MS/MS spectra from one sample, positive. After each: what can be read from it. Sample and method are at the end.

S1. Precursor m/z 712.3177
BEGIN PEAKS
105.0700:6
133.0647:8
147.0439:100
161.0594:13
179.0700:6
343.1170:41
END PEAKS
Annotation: Candidate ion formulas, none certain: C34H50NO15+ (75% of fragment height). Low-mass fragments fit 105.0700 C8H9+. Elutes at 431 s.

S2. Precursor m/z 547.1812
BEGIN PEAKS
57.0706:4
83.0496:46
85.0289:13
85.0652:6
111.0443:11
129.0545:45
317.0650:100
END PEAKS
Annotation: Candidate ion formulas, none certain: C27H31O12+ (82% of fragment height). The first would be C27H30O12 as [M+H]+. Under C27H31O12+: fragments: 317.0650 C16H13O7+, 129.0545 C6H9O3+, 111.0443 C6H7O2+, 85.0652 C5H9O+, 85.0289 C4H5O2+, 83.0496 C5H7O+, 57.0706 C4H9+. Elutes at 435 s.

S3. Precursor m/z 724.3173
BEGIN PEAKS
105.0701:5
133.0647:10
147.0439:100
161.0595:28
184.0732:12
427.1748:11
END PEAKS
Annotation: Candidate ion formulas, none certain: C35H50NO15+ (89% of fragment height). Low-mass fragments fit 105.0701 C8H9+. Elutes at 435 s.

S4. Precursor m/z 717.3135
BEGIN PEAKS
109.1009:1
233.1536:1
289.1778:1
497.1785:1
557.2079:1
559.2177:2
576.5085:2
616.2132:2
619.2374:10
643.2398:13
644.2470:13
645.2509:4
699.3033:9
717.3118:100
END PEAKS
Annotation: Precursor loses H2O to 699.3033. Low-mass fragments fit 109.1009 C8H13+. Elutes at 436 s.

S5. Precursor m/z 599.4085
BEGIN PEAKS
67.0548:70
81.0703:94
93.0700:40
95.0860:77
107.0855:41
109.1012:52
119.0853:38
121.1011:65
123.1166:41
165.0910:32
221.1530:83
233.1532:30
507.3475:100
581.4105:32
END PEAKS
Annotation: Candidate ion formulas, none certain: C40H55O4+ (88% of fragment height). The first would be C40H54O4 as [M+H]+. Under C40H55O4+: fragments: 507.3475 C33H47O4+, 233.1532 C15H21O2+, 221.1530 C14H21O2+, 165.0910 C10H13O2+, 123.1166 C9H15+, 121.1011 C9H13+, 119.0853 C9H11+, 109.1012 C8H13+, 107.0855 C8H11+, 95.0860 C7H11+, 93.0700 C7H9+, 81.0703 C6H9+, 67.0548 C5H7+. Elutes at 439 s.

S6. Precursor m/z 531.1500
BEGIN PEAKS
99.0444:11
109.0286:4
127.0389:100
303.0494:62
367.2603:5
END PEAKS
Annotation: Candidate ion formulas, none certain: C26H27O12+ (85% of fragment height). The first would be C26H26O12 as [M+H]+. Under C26H27O12+: assigned ions: 303.0494 C15H11O7+, 127.0389 C6H7O3+, 109.0286 C6H5O2+, 99.0444 C5H7O2+. Elutes at 441 s.

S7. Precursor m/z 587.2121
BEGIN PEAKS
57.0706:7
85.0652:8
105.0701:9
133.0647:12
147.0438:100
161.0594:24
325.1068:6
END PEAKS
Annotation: Tentative composition C30H35O12+. Confidence 0.85. Elutes at 443 s.
Peaks:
325.1068 = C19H17O5+
147.0438 = C9H7O2+
133.0647 = C9H9O+
105.0701 = C8H9+
85.0652 = C5H9O+
57.0706 = C4H9+

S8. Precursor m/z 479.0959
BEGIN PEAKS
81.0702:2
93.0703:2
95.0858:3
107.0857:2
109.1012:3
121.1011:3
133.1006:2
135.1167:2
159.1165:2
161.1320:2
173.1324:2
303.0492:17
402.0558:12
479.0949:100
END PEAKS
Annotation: Low-mass fragments fit 173.1324 C13H17+, 159.1165 C12H15+, 135.1167 C10H15+, 121.1011 C9H13+, 109.1012 C8H13+, 107.0857 C8H11+, 95.0858 C7H11+, 93.0703 C7H9+, 81.0702 C6H9+. Elutes at 444 s.

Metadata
Organism or sample type: Viburnum dentatum
Mass spectrometer: Orbitrap Fusion
Study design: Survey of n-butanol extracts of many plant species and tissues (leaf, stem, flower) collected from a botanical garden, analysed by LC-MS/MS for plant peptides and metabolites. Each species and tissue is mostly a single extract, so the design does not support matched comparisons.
Material: leaf
Setting: botanical garden, adult live plants
Study: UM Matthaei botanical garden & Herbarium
Tags: Plant peptides
MassIVE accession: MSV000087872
